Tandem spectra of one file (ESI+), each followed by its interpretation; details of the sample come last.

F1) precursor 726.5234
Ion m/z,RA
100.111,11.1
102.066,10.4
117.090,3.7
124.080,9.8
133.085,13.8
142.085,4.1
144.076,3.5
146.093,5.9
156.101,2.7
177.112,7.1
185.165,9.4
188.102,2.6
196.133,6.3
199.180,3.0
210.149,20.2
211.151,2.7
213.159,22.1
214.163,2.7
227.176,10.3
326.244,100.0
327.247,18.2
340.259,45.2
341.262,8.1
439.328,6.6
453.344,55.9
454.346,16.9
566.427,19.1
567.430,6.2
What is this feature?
C40H68N7O5+; most likely C40H67N7O5 as [M+H]+. No structure assigned. RT 481 s.
Peak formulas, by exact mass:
100.111 C6H14N+
102.066 C3H8N3O+
142.085 C7H12NO2+
185.165 C10H21N2O+
196.133 C11H18NO2+
210.149 C12H20NO2+
213.159 C11H21N2O2+

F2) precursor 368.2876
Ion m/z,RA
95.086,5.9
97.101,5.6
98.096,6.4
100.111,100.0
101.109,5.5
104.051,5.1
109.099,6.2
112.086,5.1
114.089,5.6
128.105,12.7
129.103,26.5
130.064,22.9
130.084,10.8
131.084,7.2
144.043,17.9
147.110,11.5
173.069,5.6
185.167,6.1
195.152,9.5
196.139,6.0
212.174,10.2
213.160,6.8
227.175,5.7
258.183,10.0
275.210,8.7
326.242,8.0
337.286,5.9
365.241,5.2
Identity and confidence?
By mass alone: 100.111 C6H14N+, 98.096 C6H12N+, 97.101 C7H13+, 95.086 C7H11+. Ranked ion formulas (unconfirmed): C20H38N3O3+ 0.33. RT 487 s.

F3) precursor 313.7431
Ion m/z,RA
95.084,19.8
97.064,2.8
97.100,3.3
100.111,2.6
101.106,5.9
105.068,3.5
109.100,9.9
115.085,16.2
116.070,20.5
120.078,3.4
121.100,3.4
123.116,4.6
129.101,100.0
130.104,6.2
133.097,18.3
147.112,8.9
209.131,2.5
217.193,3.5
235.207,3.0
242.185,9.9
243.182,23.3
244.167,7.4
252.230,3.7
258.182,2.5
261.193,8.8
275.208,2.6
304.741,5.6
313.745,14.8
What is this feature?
By mass alone: 101.106 C5H13N2+. RT 481 s.

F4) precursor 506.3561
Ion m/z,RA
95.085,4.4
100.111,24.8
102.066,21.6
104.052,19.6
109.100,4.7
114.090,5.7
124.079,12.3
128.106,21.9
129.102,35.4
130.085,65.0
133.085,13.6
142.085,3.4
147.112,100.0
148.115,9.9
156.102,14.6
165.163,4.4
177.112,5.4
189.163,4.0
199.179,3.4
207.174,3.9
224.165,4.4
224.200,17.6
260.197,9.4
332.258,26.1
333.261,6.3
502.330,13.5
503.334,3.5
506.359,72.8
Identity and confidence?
C28H48N3O5+; most likely C28H47N3O5 as [M+H]+. No structure assigned. A better scan would help confirm this. RT 479 s.
Peak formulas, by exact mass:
95.085 C7H11+
100.111 C6H14N+
102.066 C3H8N3O+
109.100 C8H13+
114.090 C6H12NO+
128.106 C7H14NO+
129.102 C6H13N2O+
130.085 C6H12NO2+
147.112 C6H15N2O2+
156.102 C8H14NO2+
165.163 C12H21+
224.165 C13H22NO2+
224.200 C14H26NO+
332.258 C21H34NO2+ (C7H14N2O3 lost)
506.359 C28H48N3O5+ (precursor)

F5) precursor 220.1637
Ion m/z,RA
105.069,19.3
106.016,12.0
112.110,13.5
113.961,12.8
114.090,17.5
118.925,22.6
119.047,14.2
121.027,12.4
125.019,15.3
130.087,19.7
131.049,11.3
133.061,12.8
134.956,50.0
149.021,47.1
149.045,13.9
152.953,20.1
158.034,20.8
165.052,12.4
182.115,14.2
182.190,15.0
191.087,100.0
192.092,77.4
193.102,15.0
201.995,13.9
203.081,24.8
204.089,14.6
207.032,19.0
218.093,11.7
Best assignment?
By mass alone: 112.110 C7H14N+. RT 479 s.

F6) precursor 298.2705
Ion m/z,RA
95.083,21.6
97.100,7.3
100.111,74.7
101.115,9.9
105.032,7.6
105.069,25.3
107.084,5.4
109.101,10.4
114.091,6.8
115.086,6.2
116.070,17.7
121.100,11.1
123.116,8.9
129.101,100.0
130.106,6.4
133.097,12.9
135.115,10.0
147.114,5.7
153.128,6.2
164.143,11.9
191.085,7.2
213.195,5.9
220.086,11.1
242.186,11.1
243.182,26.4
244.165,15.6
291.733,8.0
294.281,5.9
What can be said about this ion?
Best ion formula, uncertain: C18H36NO2+. Some main peaks are unassigned, so the spectrum may be mixed. RT 467 s.

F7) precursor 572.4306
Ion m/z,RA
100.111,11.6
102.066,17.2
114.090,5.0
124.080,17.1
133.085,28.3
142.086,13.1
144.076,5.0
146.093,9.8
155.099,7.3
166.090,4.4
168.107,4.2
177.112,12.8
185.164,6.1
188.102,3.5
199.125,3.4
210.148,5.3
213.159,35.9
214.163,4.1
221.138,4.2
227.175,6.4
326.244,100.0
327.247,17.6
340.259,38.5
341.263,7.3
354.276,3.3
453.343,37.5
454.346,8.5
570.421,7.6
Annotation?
Best ion formula, uncertain: C29H56N5O6+. What was isolated is the M+2 isotope of that ion. RT 466 s.

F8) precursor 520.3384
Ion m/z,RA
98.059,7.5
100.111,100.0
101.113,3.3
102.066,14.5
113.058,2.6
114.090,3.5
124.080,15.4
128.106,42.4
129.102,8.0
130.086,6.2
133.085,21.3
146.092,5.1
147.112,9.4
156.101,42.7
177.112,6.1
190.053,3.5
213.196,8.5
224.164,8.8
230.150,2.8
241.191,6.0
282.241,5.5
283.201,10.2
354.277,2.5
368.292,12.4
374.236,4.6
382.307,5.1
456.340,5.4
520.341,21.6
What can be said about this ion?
C25H50N3O6S+; most likely C25H49N3O6S as [M+H]+. No structure assigned. A better scan would help confirm this. RT 471 s.
Peak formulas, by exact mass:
98.059 C5H8NO+
100.111 C6H14N+
102.066 C3H8N3O+
128.106 C7H14NO+
129.102 C6H13N2O+
130.086 C6H12NO2+
146.092 C5H12N3O2+
147.112 C6H15N2O2+
156.101 C8H14NO2+
213.196 C12H25N2O+
224.164 C13H22NO2+
282.241 C17H32NO2+
374.236 C19H36NO4S+ (C6H14N2O2 lost)
382.307 C21H40N3O3+ (C4H10O3S lost)
456.340 C24H46N3O5+ (CH4OS lost)
520.341 C25H50N3O6S+ (precursor)

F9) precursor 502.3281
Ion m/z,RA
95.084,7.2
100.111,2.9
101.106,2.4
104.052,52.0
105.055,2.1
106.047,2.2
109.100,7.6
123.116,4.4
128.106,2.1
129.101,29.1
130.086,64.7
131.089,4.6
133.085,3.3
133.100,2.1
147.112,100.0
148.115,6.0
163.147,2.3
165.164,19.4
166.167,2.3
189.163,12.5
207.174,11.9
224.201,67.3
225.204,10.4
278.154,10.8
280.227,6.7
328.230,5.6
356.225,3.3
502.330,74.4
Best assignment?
C25H48N3O5S+; most likely C25H47N3O5S as [M+H]+. No structure assigned. RT 480 s.
Peak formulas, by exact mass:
95.084 C7H11+
104.052 C4H10NS+
109.100 C8H13+
123.116 C9H15+
129.101 C6H13N2O+
130.086 C6H12NO2+
147.112 C6H15N2O2+
165.164 C12H21+
189.163 C14H21+
207.174 C14H23O+
224.201 C14H26NO+
278.154 C11H24N3O3S+
280.227 C17H30NO2+
328.230 C18H34NO2S+ (C7H14N2O3 lost)
502.330 C25H48N3O5S+ (precursor)
Candidates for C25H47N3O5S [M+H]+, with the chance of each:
10% CCCCC=CCCCCCC(O)CC(=O)NC(CCSC)C(=O)NC(CCCCN)C(=O)O (in silico)
90% none of these

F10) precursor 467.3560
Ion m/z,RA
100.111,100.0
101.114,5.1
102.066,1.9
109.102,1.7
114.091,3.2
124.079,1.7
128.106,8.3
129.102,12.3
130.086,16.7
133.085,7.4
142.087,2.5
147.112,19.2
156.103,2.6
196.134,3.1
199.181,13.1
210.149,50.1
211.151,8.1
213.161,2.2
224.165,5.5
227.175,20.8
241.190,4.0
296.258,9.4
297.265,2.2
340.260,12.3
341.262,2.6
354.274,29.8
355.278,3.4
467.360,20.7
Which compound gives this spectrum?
Best ion formula, uncertain: C25H47N4O4+. RT 471 s.
Peak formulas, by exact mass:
100.111 C6H14N+
128.106 C7H14NO+
129.102 C6H13N2O+
130.086 C6H12NO2+
147.112 C6H15N2O2+
199.181 C11H23N2O+
210.149 C12H20NO2+
224.165 C13H22NO2+
227.175 C12H23N2O2+
296.258 C18H34NO2+ (C7H13N3O2 lost)
467.360 C25H47N4O4+ (precursor)

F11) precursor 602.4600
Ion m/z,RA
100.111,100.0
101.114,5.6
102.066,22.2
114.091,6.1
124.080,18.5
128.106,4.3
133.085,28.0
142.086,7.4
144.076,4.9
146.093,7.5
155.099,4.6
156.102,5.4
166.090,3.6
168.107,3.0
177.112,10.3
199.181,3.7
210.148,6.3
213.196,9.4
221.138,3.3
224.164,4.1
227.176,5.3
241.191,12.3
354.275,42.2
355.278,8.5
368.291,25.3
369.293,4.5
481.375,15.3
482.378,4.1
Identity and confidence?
C34H60N5O4+; most likely C34H59N5O4 as [M+H]+. No structure assigned. RT 487 s.
Peak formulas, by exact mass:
100.111 C6H14N+
102.066 C3H8N3O+
114.091 C6H12NO+
128.106 C7H14NO+
142.086 C7H12NO2+
144.076 C5H10N3O2+
156.102 C8H14NO2+
210.148 C12H20NO2+
213.196 C12H25N2O+
224.164 C13H22NO2+
Candidates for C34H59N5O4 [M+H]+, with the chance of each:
15% CC(C)CC(N)C(=O)NC(CC(C)C)C(=O)N(C)C(CC(C)C)C(=O)N(C)C(CC(C)C)C(=O)NCCc1ccccc1
85% none of these

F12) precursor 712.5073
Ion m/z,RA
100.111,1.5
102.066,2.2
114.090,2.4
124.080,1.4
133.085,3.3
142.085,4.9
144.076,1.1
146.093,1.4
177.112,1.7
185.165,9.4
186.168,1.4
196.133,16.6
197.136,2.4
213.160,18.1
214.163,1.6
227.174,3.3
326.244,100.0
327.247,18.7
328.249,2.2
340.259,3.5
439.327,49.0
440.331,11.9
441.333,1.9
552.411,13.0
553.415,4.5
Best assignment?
Tentatively Rhabdopeptide J, CNC(C(=O)NC(C(=O)N(C)C(C(=O)N(C)C(C(=O)N(C)C(C(=O)NCCc1c[nH]c2ccccc12)C(C)C)C(C)C)C(C)C)C(C)C)C(C)C or a related isomer (C39H65N7O5, [M+H]+). RT 465 s.
Peak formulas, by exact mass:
142.085 C7H12NO2+
185.165 C10H21N2O+
196.133 C11H18NO2+
213.160 C11H21N2O2+
Candidates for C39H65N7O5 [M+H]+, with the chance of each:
37% Rhabdopeptide J, CNC(C(=O)NC(C(=O)N(C)C(C(=O)N(C)C(C(=O)N(C)C(C(=O)NCCc1c[nH]c2ccccc12)C(C)C)C(C)C)C(C)C)C(C)C)C(C)C
3% CC(C)C(N)C(=O)N(C)C(C(=O)N(C)C(C(=O)N(C)C(C(=O)N(C)C(C(=O)NCCc1c[nH]c2ccccc12)C(C)C)C(C)C)C(C)C)C(C)C (in silico)
60% none of these

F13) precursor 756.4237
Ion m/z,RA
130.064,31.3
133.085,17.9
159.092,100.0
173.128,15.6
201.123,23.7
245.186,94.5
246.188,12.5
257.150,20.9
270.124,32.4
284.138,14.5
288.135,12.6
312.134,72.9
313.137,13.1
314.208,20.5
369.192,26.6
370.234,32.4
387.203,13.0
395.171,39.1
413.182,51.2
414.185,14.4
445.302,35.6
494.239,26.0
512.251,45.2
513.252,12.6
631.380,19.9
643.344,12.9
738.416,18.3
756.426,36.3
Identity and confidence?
Tentatively CCC(C)C1NC(=O)C(C(C)C)NC(=O)C(C(C)O)NC(=O)C(Cc2c[nH]c3ccccc23)NC(=O)C(NC(C)=O)C(C)OC(=O)C(CC(C)C)NC1=O or a related isomer (C38H57N7O9, [M+H]+). RT 491 s.
Peak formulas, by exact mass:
130.064 C9H8N+
159.092 C10H11N2+
173.128 C8H17N2O2+
201.123 C9H17N2O3+
284.138 C16H18N3O2+
512.251 C26H34N5O6+
738.416 C38H56N7O8+ (H2O lost)
756.426 C38H58N7O9+ (precursor)
Candidates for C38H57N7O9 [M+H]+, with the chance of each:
38% CCC(C)C1NC(=O)C(C(C)C)NC(=O)C(C(C)O)NC(=O)C(Cc2c[nH]c3ccccc23)NC(=O)C(NC(C)=O)C(C)OC(=O)C(CC(C)C)NC1=O
62% none of these

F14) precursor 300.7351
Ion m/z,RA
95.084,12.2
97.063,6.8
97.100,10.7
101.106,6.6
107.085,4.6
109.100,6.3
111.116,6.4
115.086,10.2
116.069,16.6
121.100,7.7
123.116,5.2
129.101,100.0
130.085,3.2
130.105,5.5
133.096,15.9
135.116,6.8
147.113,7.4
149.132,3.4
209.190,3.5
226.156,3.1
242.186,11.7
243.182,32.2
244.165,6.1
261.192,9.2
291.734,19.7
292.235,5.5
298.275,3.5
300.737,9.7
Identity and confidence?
By mass alone: 97.100 C7H13+. RT 464 s.

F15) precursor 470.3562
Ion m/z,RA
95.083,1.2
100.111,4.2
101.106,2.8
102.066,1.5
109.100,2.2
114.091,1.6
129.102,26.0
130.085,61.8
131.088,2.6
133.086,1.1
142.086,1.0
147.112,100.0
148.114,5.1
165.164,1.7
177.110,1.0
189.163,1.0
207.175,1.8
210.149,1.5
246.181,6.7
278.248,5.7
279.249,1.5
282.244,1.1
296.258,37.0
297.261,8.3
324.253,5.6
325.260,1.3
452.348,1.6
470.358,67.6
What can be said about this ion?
Best ion formula, uncertain: C25H48N3O5+. RT 480 s.
Peak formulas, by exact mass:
100.111 C6H14N+
129.102 C6H13N2O+
130.085 C6H12NO2+
147.112 C6H15N2O2+
278.248 C18H32NO+ (C7H16N2O4 lost)
296.258 C18H34NO2+ (C7H14N2O3 lost)
324.253 C19H34NO3+ (C6H14N2O2 lost)
470.358 C25H48N3O5+ (precursor)

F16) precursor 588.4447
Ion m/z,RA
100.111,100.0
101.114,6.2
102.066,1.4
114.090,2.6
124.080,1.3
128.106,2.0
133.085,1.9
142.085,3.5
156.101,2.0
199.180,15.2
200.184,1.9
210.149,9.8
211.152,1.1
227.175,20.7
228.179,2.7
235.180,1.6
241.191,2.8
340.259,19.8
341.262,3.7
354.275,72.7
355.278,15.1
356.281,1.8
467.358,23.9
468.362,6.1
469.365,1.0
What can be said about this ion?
Tentatively CNC(C(=O)N(C)C(CC(C)C)C(=O)N(C)C(C(=O)N(C)C(C(=O)NCCc1ccccc1)C(C)C)C(C)C)C(C)C or a related isomer (C33H57N5O4, [M+H]+). RT 470 s.
Peak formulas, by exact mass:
100.111 C6H14N+
199.180 C11H23N2O+
210.149 C12H20NO2+
227.175 C12H23N2O2+

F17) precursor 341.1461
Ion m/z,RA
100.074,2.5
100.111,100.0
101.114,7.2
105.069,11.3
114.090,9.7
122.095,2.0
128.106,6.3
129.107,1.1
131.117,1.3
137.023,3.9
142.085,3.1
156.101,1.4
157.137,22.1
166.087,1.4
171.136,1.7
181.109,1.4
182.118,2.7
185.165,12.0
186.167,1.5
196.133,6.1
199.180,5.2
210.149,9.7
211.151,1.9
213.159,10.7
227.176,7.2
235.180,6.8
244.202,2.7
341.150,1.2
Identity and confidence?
C19H21N2O4+; most likely C19H20N2O4 as [M+H]+. No structure assigned. A better scan would help confirm this. RT 488 s.
Peak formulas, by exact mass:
100.111 C6H14N+
105.069 C8H9+
114.090 C6H12NO+
128.106 C7H14NO+
341.150 C19H21N2O4+ (precursor)

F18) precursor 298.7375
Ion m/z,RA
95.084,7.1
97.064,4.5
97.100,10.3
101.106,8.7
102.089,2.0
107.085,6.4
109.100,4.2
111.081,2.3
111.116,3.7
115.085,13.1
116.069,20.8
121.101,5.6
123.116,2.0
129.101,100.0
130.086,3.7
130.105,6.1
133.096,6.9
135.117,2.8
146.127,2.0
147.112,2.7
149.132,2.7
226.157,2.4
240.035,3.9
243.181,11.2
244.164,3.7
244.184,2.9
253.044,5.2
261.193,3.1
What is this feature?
By mass alone: 97.100 C7H13+. RT 462 s.

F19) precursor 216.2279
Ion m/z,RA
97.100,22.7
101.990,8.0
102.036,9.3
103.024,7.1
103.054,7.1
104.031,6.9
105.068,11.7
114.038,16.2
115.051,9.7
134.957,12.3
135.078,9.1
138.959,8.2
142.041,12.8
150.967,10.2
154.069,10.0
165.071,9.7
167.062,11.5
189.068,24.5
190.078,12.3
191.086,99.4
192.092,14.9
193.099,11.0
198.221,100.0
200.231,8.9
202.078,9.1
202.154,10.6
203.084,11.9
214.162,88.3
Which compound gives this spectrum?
Not annotated. RT 486 s.

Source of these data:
Source: Photorhabdus or Xenorhabdus
Acquired on: impact
Preparation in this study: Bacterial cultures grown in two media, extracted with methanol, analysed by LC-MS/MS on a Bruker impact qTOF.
Method: Bruker impact qTOF LC-MS/MS
Extract: methanol
Material: bacterial culture extract
Study: PhotoXeno Thai screen
MassIVE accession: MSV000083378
